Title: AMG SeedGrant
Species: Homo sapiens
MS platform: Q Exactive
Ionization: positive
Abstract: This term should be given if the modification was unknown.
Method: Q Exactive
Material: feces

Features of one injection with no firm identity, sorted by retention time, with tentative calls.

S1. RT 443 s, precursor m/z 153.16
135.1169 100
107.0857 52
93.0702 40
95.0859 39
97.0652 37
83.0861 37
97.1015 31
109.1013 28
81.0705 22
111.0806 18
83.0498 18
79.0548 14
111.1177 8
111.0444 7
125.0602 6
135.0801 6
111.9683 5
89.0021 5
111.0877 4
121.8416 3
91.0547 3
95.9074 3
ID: Formula: undetermined. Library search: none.

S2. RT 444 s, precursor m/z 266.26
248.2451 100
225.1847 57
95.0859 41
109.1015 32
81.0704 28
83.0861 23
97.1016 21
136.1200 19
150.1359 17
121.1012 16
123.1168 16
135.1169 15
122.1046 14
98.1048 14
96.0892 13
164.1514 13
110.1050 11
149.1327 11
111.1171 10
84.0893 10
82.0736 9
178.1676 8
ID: Small ions: 149.1327 C11H17+, 135.1169 C10H15+, 123.1168 C9H15+, 121.1012 C9H13+, 111.1171 C8H15+, 109.1015 C8H13+, 97.1016 C7H13+, 95.0859 C7H11+, 83.0861 C6H11+, 81.0704 C6H9+. Formula: undetermined. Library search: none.

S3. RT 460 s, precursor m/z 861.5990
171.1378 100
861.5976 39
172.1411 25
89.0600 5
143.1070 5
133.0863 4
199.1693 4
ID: Small ions: 171.1378 C10H19O2+, 89.0600 C4H9O2+. Formula: undetermined. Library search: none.

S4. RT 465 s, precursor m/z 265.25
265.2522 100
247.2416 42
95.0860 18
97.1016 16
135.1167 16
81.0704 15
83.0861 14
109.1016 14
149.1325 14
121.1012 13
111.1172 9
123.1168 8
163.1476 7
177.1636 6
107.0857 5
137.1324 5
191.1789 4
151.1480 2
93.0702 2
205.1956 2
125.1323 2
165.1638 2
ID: Formula: undetermined. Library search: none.

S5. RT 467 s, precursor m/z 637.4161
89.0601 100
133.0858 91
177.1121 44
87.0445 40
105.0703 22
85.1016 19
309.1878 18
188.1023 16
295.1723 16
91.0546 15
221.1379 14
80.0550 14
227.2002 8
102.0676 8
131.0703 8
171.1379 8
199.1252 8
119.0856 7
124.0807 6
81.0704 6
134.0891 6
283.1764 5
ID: Small ions: 171.1379 C10H19O2+, 131.0703 C6H11O3+, 119.0856 C9H11+, 105.0703 C8H9+, 91.0546 C7H7+, 89.0601 C4H9O2+, 87.0445 C4H7O2+, 85.1016 C6H13+, 81.0704 C6H9+. Formula: undetermined. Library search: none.

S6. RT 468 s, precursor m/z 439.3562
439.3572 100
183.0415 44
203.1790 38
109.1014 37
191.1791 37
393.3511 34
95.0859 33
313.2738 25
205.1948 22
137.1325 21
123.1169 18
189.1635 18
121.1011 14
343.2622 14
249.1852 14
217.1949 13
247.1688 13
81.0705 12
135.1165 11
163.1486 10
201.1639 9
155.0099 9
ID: Small ions: 163.1486 C12H19+, 137.1325 C10H17+, 135.1165 C10H15+, 123.1169 C9H15+, 121.1011 C9H13+, 109.1014 C8H13+, 95.0859 C7H11+, 81.0705 C6H9+. Formula: undetermined. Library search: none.

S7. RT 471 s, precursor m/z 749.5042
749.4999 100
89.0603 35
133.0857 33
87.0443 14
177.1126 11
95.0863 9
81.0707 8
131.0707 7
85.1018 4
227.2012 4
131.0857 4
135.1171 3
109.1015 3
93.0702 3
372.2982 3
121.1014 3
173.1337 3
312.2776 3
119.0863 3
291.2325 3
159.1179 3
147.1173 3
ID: Small ions: 147.1173 C11H15+, 135.1171 C10H15+, 131.0857 C10H11+, 131.0707 C6H11O3+, 121.1014 C9H13+, 109.1015 C8H13+, 93.0702 C7H9+, 89.0603 C4H9O2+, 87.0443 C4H7O2+, 85.1018 C6H13+. Formula: undetermined. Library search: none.

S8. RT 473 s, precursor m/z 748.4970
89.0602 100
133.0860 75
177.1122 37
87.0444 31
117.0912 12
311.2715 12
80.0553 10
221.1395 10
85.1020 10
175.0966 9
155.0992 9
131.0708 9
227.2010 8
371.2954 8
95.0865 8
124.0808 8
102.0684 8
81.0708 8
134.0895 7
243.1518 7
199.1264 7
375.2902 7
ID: Small ions: 131.0708 C6H11O3+, 117.0912 C6H13O2+, 89.0602 C4H9O2+, 87.0444 C4H7O2+. Formula: undetermined. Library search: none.

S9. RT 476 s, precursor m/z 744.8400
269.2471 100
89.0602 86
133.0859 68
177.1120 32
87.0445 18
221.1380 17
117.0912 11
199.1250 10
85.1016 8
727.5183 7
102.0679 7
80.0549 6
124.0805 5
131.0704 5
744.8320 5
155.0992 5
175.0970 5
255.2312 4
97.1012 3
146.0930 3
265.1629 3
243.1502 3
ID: Small ions: 117.0912 C6H13O2+, 89.0602 C4H9O2+, 87.0445 C4H7O2+, 85.1016 C6H13+. Formula: undetermined. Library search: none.

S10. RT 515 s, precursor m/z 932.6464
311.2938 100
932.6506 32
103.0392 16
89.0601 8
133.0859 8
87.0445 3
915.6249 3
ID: Small ions: 103.0392 C4H7O3+, 89.0601 C4H9O2+. Formula: undetermined. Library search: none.

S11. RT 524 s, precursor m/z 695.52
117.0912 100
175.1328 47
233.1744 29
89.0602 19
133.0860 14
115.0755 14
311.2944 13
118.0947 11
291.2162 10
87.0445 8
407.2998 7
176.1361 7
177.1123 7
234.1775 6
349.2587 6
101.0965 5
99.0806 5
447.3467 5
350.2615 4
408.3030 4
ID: Small ions: 117.0912 C6H13O2+, 115.0755 C6H11O2+, 101.0965 C6H13O+, 99.0806 C6H11O+, 89.0602 C4H9O2+, 87.0445 C4H7O2+. Formula: undetermined. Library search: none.

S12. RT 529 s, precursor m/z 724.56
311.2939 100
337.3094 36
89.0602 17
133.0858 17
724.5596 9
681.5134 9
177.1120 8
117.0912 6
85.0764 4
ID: Small ions: 117.0912 C6H13O2+, 89.0602 C4H9O2+. Formula: undetermined. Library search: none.

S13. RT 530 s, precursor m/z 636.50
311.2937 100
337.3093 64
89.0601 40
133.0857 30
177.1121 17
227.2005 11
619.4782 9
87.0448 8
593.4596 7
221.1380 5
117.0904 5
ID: Small ions: 89.0601 C4H9O2+. Formula: undetermined. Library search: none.

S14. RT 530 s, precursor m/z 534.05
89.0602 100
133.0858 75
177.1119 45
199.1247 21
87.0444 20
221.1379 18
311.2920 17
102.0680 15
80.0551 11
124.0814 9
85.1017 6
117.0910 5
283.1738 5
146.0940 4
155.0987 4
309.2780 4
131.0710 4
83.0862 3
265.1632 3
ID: Small ions: 89.0602 C4H9O2+, 87.0444 C4H7O2+, 85.1017 C6H13+. Formula: undetermined. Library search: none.

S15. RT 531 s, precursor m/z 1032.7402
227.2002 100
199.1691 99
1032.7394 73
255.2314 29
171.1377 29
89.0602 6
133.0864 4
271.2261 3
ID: Small ions: 171.1377 C10H19O2+, 89.0602 C4H9O2+. Formula: undetermined. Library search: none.

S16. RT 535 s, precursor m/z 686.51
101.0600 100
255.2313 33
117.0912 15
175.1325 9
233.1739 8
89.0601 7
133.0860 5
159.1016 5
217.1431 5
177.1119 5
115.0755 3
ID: Small ions: 159.1016 C8H15O3+, 117.0912 C6H13O2+, 101.0600 C5H9O2+, 89.0601 C4H9O2+. Formula: undetermined. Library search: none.

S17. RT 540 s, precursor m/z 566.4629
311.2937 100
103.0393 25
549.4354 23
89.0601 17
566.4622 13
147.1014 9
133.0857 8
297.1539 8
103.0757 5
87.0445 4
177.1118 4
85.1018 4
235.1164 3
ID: Small ions: 147.1014 C7H15O3+, 103.0757 C5H11O2+, 103.0393 C4H7O3+, 89.0601 C4H9O2+. Formula: undetermined. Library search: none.

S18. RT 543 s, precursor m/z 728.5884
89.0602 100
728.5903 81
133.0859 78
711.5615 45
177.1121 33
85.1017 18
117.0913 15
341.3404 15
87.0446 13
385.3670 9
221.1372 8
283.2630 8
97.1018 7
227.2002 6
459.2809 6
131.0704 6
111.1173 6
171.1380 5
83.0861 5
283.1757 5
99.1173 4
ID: Small ions: 171.1380 C10H19O2+, 131.0704 C6H11O3+, 117.0913 C6H13O2+, 111.1173 C8H15+, 97.1018 C7H13+, 89.0602 C4H9O2+, 87.0446 C4H7O2+, 85.1017 C6H13+. Formula: undetermined. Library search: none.

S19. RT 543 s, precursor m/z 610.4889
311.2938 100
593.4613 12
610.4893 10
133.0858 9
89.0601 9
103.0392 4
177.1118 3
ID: Small ions: 89.0601 C4H9O2+. Formula: undetermined. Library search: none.

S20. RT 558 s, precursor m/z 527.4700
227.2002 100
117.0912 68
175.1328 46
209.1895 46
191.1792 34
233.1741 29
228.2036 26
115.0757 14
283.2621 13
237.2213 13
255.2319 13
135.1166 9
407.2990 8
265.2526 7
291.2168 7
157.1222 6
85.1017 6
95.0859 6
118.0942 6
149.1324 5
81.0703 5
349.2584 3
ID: Small ions: 157.1222 C9H17O2+, 149.1324 C11H17+, 135.1166 C10H15+, 117.0912 C6H13O2+, 115.0757 C6H11O2+, 95.0859 C7H11+, 85.1017 C6H13+, 81.0703 C6H9+. Formula: undetermined. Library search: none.

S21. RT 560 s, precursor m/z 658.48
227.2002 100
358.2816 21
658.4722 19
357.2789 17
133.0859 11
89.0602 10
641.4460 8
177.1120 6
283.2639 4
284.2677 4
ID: Small ions: 89.0602 C4H9O2+. Formula: undetermined. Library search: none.

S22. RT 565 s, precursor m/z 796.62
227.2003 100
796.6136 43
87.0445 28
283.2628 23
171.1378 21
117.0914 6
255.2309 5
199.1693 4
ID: Small ions: 171.1378 C10H19O2+, 117.0914 C6H13O2+, 87.0445 C4H7O2+. Formula: undetermined. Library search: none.
